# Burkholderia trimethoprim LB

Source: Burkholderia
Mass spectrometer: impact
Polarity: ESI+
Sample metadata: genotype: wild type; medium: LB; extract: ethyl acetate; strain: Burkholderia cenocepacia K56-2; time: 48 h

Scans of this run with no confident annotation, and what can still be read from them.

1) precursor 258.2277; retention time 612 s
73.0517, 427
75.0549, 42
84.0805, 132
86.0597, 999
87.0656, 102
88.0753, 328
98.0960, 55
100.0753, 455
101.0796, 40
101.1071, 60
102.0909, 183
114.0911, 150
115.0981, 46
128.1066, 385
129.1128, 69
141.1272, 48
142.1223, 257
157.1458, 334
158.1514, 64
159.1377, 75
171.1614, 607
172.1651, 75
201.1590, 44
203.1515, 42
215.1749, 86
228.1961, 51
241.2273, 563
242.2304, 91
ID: By mass alone: 101.1071 C5H13N2+. No formula scored well. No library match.

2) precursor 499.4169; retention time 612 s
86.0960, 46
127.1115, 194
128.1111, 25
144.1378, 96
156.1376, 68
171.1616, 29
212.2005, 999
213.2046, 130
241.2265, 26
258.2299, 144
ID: By mass alone: 144.1378 C8H18NO+, 127.1115 C8H15O+. Candidate ion formulas, none certain: C27H55N4O4+ (score 0.42, explains 84%). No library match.

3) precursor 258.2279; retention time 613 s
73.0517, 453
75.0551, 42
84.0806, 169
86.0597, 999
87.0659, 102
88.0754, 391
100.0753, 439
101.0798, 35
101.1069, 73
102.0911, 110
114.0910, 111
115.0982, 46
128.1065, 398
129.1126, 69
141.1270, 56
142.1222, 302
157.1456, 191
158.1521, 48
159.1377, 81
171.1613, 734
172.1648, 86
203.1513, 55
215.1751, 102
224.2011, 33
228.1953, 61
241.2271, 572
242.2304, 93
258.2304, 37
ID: By mass alone: 101.1069 C5H13N2+. No formula scored well. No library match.

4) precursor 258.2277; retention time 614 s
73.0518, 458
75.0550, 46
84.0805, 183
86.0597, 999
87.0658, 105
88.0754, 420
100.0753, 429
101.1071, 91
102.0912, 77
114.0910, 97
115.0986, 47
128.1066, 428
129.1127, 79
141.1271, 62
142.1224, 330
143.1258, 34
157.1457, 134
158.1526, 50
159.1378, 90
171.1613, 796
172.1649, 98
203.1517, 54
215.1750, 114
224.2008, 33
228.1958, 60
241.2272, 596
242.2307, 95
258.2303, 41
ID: By mass alone: 101.1071 C5H13N2+. No formula scored well. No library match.

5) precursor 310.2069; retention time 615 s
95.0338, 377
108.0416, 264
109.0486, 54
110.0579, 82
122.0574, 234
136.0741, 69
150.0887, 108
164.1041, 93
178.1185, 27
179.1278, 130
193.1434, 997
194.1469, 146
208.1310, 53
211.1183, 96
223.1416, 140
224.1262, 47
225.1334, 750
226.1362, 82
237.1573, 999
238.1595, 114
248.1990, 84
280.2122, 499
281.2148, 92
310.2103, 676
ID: Likely formula C14H29N3O3 ([M+Na]+, ion C14H29N3NaO3+). Another ion of the same compound would help confirm this.
Peak assignments: m/z 310.2103 C14H29N3NaO3+ (precursor) | m/z 237.1573 C11H22N2NaO2+ | m/z 224.1262 C10H19NNaO3+ | m/z 223.1416 C10H20N2NaO2+ | m/z 208.1310 C10H19NNaO2+ | m/z 164.1041 C8H15NNaO+ | m/z 150.0887 C7H13NNaO+ | m/z 122.0574 C5H9NNaO+ | m/z 110.0579 C4H9NNaO+ | m/z 108.0416 C4H7NNaO+

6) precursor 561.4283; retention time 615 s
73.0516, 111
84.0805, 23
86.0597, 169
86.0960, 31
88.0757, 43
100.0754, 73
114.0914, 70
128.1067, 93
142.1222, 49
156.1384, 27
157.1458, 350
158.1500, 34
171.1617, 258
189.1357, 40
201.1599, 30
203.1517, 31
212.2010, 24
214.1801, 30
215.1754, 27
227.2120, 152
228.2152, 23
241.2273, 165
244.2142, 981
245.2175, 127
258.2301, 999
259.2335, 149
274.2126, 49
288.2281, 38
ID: By mass alone: 128.1067 C7H14NO+, 114.0914 C6H12NO+, 100.0754 C5H10NO+, 86.0597 C4H8NO+. No formula scored well. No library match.

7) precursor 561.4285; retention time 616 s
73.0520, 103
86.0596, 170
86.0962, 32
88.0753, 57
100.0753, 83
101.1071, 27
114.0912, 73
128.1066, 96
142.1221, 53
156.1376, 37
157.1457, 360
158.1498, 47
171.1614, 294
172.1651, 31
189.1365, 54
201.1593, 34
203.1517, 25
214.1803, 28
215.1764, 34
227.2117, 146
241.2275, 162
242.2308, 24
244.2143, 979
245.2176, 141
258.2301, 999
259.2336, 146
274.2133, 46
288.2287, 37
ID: By mass alone: 142.1221 C8H16NO+, 128.1066 C7H14NO+, 114.0912 C6H12NO+, 100.0753 C5H10NO+, 88.0753 C4H10NO+, 86.0596 C4H8NO+. No formula scored well. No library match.

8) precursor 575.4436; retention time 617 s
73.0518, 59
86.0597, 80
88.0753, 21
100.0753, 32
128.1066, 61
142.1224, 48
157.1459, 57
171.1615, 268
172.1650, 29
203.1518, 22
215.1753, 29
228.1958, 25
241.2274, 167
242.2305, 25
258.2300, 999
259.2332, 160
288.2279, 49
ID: Likely formula C14H29N3O3 ([2M+H]+, ion C28H59N6O6+). Another ion of the same compound would help confirm this.
Peak assignments: m/z 288.2279 C14H30N3O3+ | m/z 241.2274 C14H29N2O+ | m/z 142.1224 C8H16NO+ | m/z 128.1066 C7H14NO+ | m/z 86.0597 C4H8NO+

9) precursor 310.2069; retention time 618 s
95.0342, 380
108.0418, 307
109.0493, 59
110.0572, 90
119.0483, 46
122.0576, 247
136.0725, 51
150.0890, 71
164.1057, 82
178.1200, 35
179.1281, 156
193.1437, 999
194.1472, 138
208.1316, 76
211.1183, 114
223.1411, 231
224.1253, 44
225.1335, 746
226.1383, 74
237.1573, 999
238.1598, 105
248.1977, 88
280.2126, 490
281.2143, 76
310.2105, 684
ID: Likely formula C14H29N3O3 ([M+Na]+, ion C14H29N3NaO3+). Another ion of the same compound would help confirm this.
Peak assignments: m/z 310.2105 C14H29N3NaO3+ (precursor) | m/z 237.1573 C11H22N2NaO2+ | m/z 224.1253 C10H19NNaO3+ | m/z 223.1411 C10H20N2NaO2+ | m/z 208.1316 C12H18NO2+ | m/z 164.1057 C10H14NO+ | m/z 150.0890 C7H13NNaO+ | m/z 136.0725 C6H11NNaO+ | m/z 122.0576 C5H9NNaO+ | m/z 119.0483 C8H7O+ | m/z 110.0572 C4H9NNaO+ | m/z 108.0418 C4H7NNaO+

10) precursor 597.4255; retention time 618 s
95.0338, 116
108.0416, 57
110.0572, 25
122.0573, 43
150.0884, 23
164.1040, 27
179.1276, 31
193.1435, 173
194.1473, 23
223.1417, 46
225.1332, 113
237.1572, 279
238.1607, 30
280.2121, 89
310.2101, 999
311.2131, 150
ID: Likely formula C14H29N3O3 ([2M+Na]+, ion C28H58N6NaO6+). Another ion of the same compound would help confirm this.
Peak assignments: m/z 237.1572 C11H22N2NaO2+ | m/z 223.1417 C10H20N2NaO2+ | m/z 122.0573 C5H9NNaO+ | m/z 108.0416 C4H7NNaO+ | m/z 95.0338 C2H7O4+

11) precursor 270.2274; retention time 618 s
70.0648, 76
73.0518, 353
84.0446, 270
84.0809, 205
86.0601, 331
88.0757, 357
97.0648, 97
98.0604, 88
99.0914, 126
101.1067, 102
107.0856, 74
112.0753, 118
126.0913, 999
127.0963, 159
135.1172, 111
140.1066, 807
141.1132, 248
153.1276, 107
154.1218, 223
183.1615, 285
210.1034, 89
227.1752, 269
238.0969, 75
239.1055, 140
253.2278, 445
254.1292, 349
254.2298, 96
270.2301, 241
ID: By mass alone: 141.1132 C6H13N4+, 101.1067 C5H13N2+, 99.0914 C5H11N2+, 70.0648 C4H8N+. No formula scored well. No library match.

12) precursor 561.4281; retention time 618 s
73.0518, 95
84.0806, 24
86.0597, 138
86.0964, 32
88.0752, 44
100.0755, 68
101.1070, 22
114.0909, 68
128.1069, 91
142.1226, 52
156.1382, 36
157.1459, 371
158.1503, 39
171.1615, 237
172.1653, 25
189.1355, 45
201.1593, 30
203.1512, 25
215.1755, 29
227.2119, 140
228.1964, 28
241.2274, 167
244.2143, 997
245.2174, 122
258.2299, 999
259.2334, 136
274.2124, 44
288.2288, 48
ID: By mass alone: 142.1226 C8H16NO+, 128.1069 C7H14NO+, 100.0755 C5H10NO+, 86.0597 C4H8NO+. No formula scored well. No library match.

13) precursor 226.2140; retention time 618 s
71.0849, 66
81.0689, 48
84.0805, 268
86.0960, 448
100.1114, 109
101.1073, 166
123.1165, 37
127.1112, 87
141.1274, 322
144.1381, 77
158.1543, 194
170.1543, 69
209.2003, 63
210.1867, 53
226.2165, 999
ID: Likely formula C14H27NO ([M+H]+, ion C14H28NO+).
Peak assignments: m/z 226.2165 C14H28NO+ (precursor) | m/z 170.1543 C10H20NO+ | m/z 158.1543 C9H20NO+ | m/z 144.1381 C8H18NO+ | m/z 141.1274 C9H17O+ | m/z 127.1112 C8H15O+ | m/z 123.1165 C9H15+ | m/z 100.1114 C6H14N+ | m/z 86.0960 C5H12N+ | m/z 84.0805 C5H10N+ | m/z 81.0689 C6H9+ | m/z 71.0849 C5H11+
Possible structures for C14H27NO [M+H]+ (probability): C=CCCCNC(=O)CCCCCCCC (in silico): 0.10 | other: 0.90

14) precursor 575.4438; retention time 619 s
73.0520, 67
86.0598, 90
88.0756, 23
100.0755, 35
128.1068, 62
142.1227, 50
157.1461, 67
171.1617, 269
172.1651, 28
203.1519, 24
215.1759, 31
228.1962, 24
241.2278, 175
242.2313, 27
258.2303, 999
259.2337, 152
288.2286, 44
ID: Likely formula C14H29N3O3 ([2M+H]+, ion C28H59N6O6+). Another ion of the same compound would help confirm this.
Peak assignments: m/z 241.2278 C14H29N2O+ | m/z 142.1227 C8H16NO+ | m/z 128.1068 C7H14NO+ | m/z 86.0598 C4H8NO+

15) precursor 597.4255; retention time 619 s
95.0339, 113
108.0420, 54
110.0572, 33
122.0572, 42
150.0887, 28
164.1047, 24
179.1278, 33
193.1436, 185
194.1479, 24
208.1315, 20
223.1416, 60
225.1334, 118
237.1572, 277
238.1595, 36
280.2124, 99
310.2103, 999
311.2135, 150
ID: Likely formula C14H29N3O3 ([2M+Na]+, ion C28H58N6NaO6+). Another ion of the same compound would help confirm this.
Peak assignments: m/z 237.1572 C11H22N2NaO2+ | m/z 223.1416 C10H20N2NaO2+ | m/z 122.0572 C5H9NNaO+ | m/z 108.0420 C4H7NNaO+ | m/z 95.0339 C2H7O4+

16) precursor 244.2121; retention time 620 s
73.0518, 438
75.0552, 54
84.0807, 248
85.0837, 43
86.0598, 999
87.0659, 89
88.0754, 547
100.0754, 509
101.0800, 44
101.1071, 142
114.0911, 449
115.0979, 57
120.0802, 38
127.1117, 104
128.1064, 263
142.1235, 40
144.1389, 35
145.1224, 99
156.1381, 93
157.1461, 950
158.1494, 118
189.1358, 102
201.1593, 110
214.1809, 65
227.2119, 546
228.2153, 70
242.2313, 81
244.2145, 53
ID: By mass alone: 101.1071 C5H13N2+, 75.0552 C2H7N2O+. No formula scored well. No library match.

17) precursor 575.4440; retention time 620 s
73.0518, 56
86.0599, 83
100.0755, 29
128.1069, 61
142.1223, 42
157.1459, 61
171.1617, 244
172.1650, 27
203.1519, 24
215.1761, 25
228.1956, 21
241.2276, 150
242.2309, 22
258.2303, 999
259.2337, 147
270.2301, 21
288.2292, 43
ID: Likely formula C14H29N3O3 ([2M+H]+, ion C28H59N6O6+). Another ion of the same compound would help confirm this.
Peak assignments: m/z 241.2276 C14H29N2O+ | m/z 142.1223 C8H16NO+ | m/z 128.1069 C7H14NO+ | m/z 86.0599 C4H8NO+

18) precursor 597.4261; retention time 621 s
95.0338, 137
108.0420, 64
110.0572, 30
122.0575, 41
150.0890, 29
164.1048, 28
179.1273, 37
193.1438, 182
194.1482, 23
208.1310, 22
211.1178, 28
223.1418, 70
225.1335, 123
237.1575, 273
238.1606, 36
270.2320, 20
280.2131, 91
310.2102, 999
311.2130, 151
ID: Likely formula C14H29N3O3 ([2M+Na]+, ion C28H58N6NaO6+). Another ion of the same compound would help confirm this.
Peak assignments: m/z 280.2131 C14H26N5O+ | m/z 237.1575 C11H22N2NaO2+ | m/z 223.1418 C10H20N2NaO2+ | m/z 122.0575 C5H9NNaO+ | m/z 108.0420 C4H7NNaO+ | m/z 95.0338 C2H7O4+

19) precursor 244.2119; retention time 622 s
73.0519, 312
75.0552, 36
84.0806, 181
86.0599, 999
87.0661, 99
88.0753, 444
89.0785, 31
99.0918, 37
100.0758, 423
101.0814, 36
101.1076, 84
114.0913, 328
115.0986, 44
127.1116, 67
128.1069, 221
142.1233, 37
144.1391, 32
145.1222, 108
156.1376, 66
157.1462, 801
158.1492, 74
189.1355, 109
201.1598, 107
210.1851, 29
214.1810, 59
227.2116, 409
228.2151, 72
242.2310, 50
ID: By mass alone: 101.1076 C5H13N2+. Candidate ion formulas, none certain: C11H26N5O+ (score 0.25, explains 71%). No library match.
